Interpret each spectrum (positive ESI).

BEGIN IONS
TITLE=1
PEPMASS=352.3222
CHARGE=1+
352.3219 8 C22H42NO2+ (precursor)
335.2956 88 C22H39O2+
317.2844 19 C22H37O+
307.3006 13 C21H39O+
195.1747 8 C13H23O+
173.1330 9 C13H17+
149.1330 13 C11H17+
147.1173 7 C11H15+
137.1331 13 C10H17+
135.1171 15 C10H15+
123.1171 29 C9H15+
121.1015 21 C9H13+
109.1015 51 C8H13+
107.0860 15 C8H11+
97.1016 21 C7H13+
97.0653 11 C6H9O+
95.0859 100 C7H11+
93.0703 20 C7H9+
83.0858 48 C6H11+
83.0492 9 C5H7O+
81.0701 98 C6H9+
79.0543 13 C6H7+
71.0856 9 C5H11+
69.0701 41 C5H9+
67.0546 66 C5H7+
57.0703 20 C4H9+
55.0547 24 C4H7+
55.0183 12 C3H3O+
END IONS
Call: Tentatively the lipid FA 22:3 (C22H38O2, [M+NH4]+). (p = 0.50). Elutes at 452 s.

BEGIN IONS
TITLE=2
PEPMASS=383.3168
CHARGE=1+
365.3050 16 C23H41O3+
351.2903 16 C22H39O3+
347.2964 18
333.2801 29 C22H37O2+
319.2645 100
301.2541 19
163.1487 17 C12H19+
149.1332 32 C11H17+
147.1172 16 C11H15+
135.1171 41 C10H15+
133.1014 24 C10H13+
123.1170 28 C9H15+
121.1015 49 C9H13+
119.0858 17 C9H11+
111.1171 13 C8H15+
109.1014 58 C8H13+
107.0859 35 C8H11+
97.1016 27 C7H13+
95.0859 98 C7H11+
93.0703 40 C7H9+
85.0650 19 C5H9O+
83.0858 41 C6H11+
81.0701 87 C6H9+
79.0543 20 C6H7+
69.0701 53 C5H9+
67.0545 47 C5H7+
57.0703 30 C4H9+
55.0547 26 C4H7+
END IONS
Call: C23H43O4+; most likely C23H42O4 as [M+H]+. No structure assigned. Likely class: Fatty Acyls. (p = 0.93). Elutes at 455 s.
Candidates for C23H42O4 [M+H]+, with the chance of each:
- dimethyl henicos-10-enedioate, COC(=O)CCCCCCCCC=CCCCCCCCCCC(=O)OC (0.16)
- something else (0.84)

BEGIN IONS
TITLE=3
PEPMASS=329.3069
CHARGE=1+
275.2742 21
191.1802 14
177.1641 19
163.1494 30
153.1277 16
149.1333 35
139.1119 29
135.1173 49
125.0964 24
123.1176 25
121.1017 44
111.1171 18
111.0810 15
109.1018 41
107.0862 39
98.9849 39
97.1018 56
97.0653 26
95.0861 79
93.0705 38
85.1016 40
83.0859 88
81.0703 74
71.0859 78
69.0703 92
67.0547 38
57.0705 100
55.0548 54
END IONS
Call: Neutral losses: 3 H2O to 275.2742. Fragments with one fitting formula: 125.0964 C8H13O+, 121.1017 C9H13+, 111.1171 C8H15+, 111.0810 C7H11O+, 109.1018 C8H13+, 97.1018 C7H13+, 97.0653 C6H9O+, 95.0861 C7H11+, 93.0705 C7H9+, 85.1016 C6H13+, 83.0859 C6H11+, 81.0703 C6H9+, 71.0859 C5H11+, 69.0703 C5H9+, 67.0547 C5H7+, 57.0705 C4H9+, 55.0548 C4H7+. Elutes at 459 s.

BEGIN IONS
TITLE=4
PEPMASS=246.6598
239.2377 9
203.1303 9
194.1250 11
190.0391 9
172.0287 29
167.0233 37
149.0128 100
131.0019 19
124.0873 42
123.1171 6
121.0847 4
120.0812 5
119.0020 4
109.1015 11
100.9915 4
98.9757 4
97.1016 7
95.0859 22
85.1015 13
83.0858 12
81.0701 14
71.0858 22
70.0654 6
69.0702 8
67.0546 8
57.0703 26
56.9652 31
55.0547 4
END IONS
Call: No confident match or formula. Elutes at 467 s.

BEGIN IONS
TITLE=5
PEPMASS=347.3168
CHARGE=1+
151.0971 22 C6H15O4+
133.0862 16
130.0864 5
121.1013 3
109.1012 5 C8H13+
107.0860 3
107.0708 6 C4H11O3+
97.1014 3
95.0859 8 C7H11+
93.0702 3
89.0600 100
85.1014 20 C6H13+
83.0858 4 C6H11+
81.0700 7 C6H9+
71.0858 37 C5H11+
69.0702 5 C5H9+
67.0546 4
57.0703 39 C4H9+
55.0546 2
END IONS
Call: Tentatively 2-[2-(2-tetradecoxyethoxy)ethoxy]ethanol, CCCCCCCCCCCCCCOCCOCCOCCO or a related isomer (C20H42O4, [M+H]+). Likely class: Organooxygen compounds. (p = 0.52). Elutes at 479 s.
Candidates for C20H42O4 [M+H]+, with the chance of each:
- 2-[2-(2-tetradecoxyethoxy)ethoxy]ethanol, CCCCCCCCCCCCCCOCCOCCOCCO (0.52)
- something else (0.48)

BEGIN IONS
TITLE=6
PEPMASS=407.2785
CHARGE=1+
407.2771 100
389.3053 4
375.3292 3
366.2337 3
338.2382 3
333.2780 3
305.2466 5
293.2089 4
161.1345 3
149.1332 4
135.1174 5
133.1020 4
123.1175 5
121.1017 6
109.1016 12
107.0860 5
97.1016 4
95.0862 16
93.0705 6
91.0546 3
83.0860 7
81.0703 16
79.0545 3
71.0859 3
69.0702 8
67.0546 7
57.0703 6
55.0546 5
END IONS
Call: Neutral losses: C2H2O3 to 333.2780. Fragments with one fitting formula: 135.1174 C10H15+, 123.1175 C9H15+, 121.1017 C9H13+, 109.1016 C8H13+, 107.0860 C8H11+, 97.1016 C7H13+, 93.0705 C7H9+, 91.0546 C7H7+, 83.0860 C6H11+, 81.0703 C6H9+, 79.0545 C6H7+, 71.0859 C5H11+, 69.0702 C5H9+, 67.0546 C5H7+, 57.0703 C4H9+, 55.0546 C4H7+. Elutes at 481 s.

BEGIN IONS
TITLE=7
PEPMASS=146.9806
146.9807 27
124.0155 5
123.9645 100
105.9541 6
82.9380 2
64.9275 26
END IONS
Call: Reads as magnesium adduct ion (MgC2H4N2O2Cl+). (p = 0.69). Elutes at 495 s.

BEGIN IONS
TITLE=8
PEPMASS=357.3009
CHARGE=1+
357.3027 18 C21H41O4+ (precursor)
307.2639 27 C20H35O2+
289.2529 19 C20H33O+
279.2686 32 C19H35O+
261.2581 37 C19H33+
245.9952 100
245.0008 31
243.9973 22
230.9719 67
228.9740 18
149.1329 26 C11H17+
135.1169 38 C10H15+
123.1169 25 C9H15+
121.1013 46 C9H13+
111.1171 19 C8H15+
109.1014 49 C8H13+
107.0858 29 C8H11+
97.1015 40 C7H13+
97.0651 18 C6H9O+
95.0858 90 C7H11+
93.0702 26 C7H9+
83.0856 53 C6H11+
81.0700 76 C6H9+
71.0857 24 C5H11+
69.0701 58 C5H9+
67.0545 43 C5H7+
57.0703 35 C4H9+
55.0546 28 C4H7+
END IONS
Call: Tentative composition C21H41O4+. Likely class: Glycerolipids. This scan alone may not settle the call. (p = 0.85). Elutes at 500 s.

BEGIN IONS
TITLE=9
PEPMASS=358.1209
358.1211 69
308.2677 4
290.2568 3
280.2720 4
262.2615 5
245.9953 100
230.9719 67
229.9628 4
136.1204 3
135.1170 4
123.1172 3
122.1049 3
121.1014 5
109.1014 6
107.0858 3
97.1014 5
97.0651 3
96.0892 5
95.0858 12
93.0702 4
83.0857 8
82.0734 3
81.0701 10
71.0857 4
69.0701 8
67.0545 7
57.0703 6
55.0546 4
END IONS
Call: Fragments with one fitting formula: 121.1014 C9H13+, 109.1014 C8H13+, 95.0858 C7H11+, 83.0857 C6H11+, 81.0701 C6H9+, 69.0701 C5H9+, 67.0545 C5H7+, 57.0703 C4H9+. Candidate ion formulas, none certain: C20H21ClNO3+ (score 0.09, explains 83%). Elutes at 501 s.

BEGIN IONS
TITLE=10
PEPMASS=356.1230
356.1230 74 C17H27BrNO2+ (precursor)
243.9974 100 C9H11BrNO2+
228.9740 67 C8H8BrNO2+•
227.9660 4
165.0789 2
90.0553 3
57.0703 2
END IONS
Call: Tentatively 2-ethylhexyl 3-bromo-4-(dimethylamino)benzoate, CCCCC(CC)COC(=O)c1ccc(N(C)C)c(Br)c1 (C17H26BrNO2, [M+H]+). (p = 0.59). Elutes at 501 s.
Candidates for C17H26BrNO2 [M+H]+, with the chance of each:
- 2-ethylhexyl 3-bromo-4-(dimethylamino)benzoate, CCCCC(CC)COC(=O)c1ccc(N(C)C)c(Br)c1 (0.59)
- something else (0.41)

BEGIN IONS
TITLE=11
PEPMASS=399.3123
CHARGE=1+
353.2707 45
335.2599 100
317.2497 44
307.2646 46
299.2376 10 C21H31O+
289.2539 17
279.2694 37
149.1331 11 C11H17+
135.1171 18 C10H15+
123.1173 17 C9H15+
121.1017 26 C9H13+
111.0445 70 C6H7O2+
109.1016 38 C8H13+
107.0860 23 C8H11+
97.1016 22 C7H13+
97.0653 10 C6H9O+
95.0860 70 C7H11+
93.0704 29 C7H9+
85.0289 11 C4H5O2+
83.0859 23 C6H11+
83.0495 22 C5H7O+
81.0702 56 C6H9+
79.0546 15 C6H7+
71.0859 11 C5H11+
69.0702 29 C5H9+
67.0546 34 C5H7+
57.0704 17 C4H9+
55.0547 18 C4H7+
END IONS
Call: C23H43O5+; most likely C23H42O5 as [M+H]+. No structure assigned. (p = 0.91). Elutes at 502 s.
Candidates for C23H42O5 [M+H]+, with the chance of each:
- CCCCCCCCCCCCCCCC1(OC)C=CC(CC(=O)OC)OO1 (0.43)
- something else (0.57)

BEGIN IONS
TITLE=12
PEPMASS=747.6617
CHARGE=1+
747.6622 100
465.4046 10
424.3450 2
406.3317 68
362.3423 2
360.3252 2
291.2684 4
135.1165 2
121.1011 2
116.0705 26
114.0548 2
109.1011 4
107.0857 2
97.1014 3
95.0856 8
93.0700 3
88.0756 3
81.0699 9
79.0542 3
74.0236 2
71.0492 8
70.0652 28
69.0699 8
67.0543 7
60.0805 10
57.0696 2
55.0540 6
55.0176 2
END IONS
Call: Fragments with one fitting formula: 116.0705 C5H10NO2+, 109.1011 C8H13+, 97.1014 C7H13+, 95.0856 C7H11+, 81.0699 C6H9+, 71.0492 C4H7O+, 70.0652 C4H8N+, 69.0699 C5H9+, 67.0543 C5H7+, 60.0805 C3H10N+, 55.0540 C4H7+. Candidate ion formulas, none certain: C46H87N2O5+ (score 0.46, explains 100%). Elutes at 526 s.

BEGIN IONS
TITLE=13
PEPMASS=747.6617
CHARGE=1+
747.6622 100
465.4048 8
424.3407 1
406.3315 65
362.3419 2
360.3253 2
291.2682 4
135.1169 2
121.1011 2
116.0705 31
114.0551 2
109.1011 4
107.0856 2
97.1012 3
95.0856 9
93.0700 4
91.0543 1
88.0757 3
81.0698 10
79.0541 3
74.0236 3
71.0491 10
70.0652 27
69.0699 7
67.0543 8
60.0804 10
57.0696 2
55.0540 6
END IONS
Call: Fragments with one fitting formula: 116.0705 C5H10NO2+, 109.1011 C8H13+, 95.0856 C7H11+, 93.0700 C7H9+, 81.0698 C6H9+, 71.0491 C4H7O+, 70.0652 C4H8N+, 69.0699 C5H9+, 67.0543 C5H7+, 60.0804 C3H10N+, 55.0540 C4H7+. Candidate ion formulas, none certain: C46H87N2O5+ (score 0.45, explains 100%). Elutes at 555 s.

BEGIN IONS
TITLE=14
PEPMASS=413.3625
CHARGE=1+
363.3256 48 C24H43O2+
345.3155 23 C24H41O+
335.3310 25 C23H43O+
317.3214 28 C23H41+
163.1487 17 C12H19+
149.1326 29 C11H17+
135.1166 51 C10H15+
125.0959 16 C8H13O+
123.1168 28 C9H15+
121.1011 42 C9H13+
111.1167 18 C8H15+
111.0805 13 C7H11O+
109.1012 57 C8H13+
107.0854 28 C8H11+
97.1013 54 C7H13+
97.0647 17 C6H9O+
95.0856 100 C7H11+
93.0700 32 C7H9+
85.1012 19 C6H13+
83.0855 62 C6H11+
81.0699 86 C6H9+
79.0542 16 C6H7+
71.0856 33 C5H11+
69.0700 68 C5H9+
67.9856 17
67.0543 56 C5H7+
57.0702 50 C4H9+
55.0545 26 C4H7+
END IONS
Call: Composition C25H49O4+; not identified further. (p = 1.00). Elutes at 586 s.

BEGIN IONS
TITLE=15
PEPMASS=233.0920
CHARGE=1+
233.0923 100 C12H13N2O3+ (precursor)
215.1174 2
215.0819 2 C12H11N2O2+
205.0609 21 C10H9N2O3+
187.1231 1
187.0501 8 C10H7N2O2+
159.0556 2 C9H7N2O+
115.0866 37
97.0762 1
91.0543 9 C7H7+
70.0652 10 C4H8N+
END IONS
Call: Composition C12H13N2O3+; not identified further. Likely class: Diazanaphthalenes. (p = 1.00). Elutes at 599 s.

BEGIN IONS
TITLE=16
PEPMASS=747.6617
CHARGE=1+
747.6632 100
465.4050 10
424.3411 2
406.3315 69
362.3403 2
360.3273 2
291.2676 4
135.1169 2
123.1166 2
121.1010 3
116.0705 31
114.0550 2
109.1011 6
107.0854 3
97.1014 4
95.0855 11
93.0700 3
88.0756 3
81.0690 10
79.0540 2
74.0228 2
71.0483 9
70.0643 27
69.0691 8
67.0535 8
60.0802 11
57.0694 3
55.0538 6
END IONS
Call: Fragments with one fitting formula: 116.0705 C5H10NO2+, 109.1011 C8H13+, 97.1014 C7H13+, 95.0855 C7H11+, 93.0700 C7H9+, 60.0802 C3H10N+, 55.0538 C4H7+. Elutes at 638 s.

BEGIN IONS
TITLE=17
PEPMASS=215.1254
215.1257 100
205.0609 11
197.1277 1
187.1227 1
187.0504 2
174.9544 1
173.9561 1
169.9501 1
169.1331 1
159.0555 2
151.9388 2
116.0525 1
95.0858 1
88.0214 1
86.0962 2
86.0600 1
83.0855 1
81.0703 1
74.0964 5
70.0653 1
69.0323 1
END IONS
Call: Fragments with one fitting formula: 86.0962 C5H12N+, 74.0964 C4H12N+, 70.0653 C4H8N+. Elutes at 644 s.

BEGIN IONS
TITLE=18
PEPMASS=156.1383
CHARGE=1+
156.1384 33 C9H18NO+ (precursor)
115.0948 2
114.0662 2
113.0458 3
83.0491 7 C5H7O+
69.0700 2
58.0654 100 C3H8N+
END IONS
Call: Likely Triacetonamine, CC1(C)CC(=O)CC(C)(C)N1 (C9H17NO, [M+H]+). Likely class: Piperidines. (p = 0.85). Elutes at 672 s.
Candidates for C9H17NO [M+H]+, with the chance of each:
- Triacetonamine, CC1(C)CC(=O)CC(C)(C)N1 (0.85)
- something else (0.15)

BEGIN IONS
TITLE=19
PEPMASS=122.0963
122.0964 100 C8H12N+ (precursor)
108.0685 1
107.0729 3 C7H9N+•
105.0700 1 C8H9+
104.0708 4
95.0604 5
94.0652 1 C6H8N+
82.0651 2 C5H8N+
82.0525 1
81.0697 1 C6H9+
81.0446 1
80.0494 1 C5H6N+
79.0540 1 C6H7+
57.0337 1
56.0497 3 C3H6N+
END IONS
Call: C8H12N+; most likely C8H11N as [M+H]+. No structure assigned. (p = 0.94). Elutes at 676 s.
Candidates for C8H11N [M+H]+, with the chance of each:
- 2,4,6-Trimethylpyridine, Cc1cc(C)nc(C)c1 (0.19)
- 5-Ethyl-2-methylpyridine, CCc1ccc(C)nc1 (0.04)
- something else (0.77)

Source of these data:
Source given for the study: community of bacterial strains
Mass spectrometer: Q Exactive Plus
Sample: material: bacterial culture ethyl acetate extract; medium: marine broth; extract: ethyl acetate; method: Q Exactive Plus, C18, positive mode; setting: sponge outer cup
Project: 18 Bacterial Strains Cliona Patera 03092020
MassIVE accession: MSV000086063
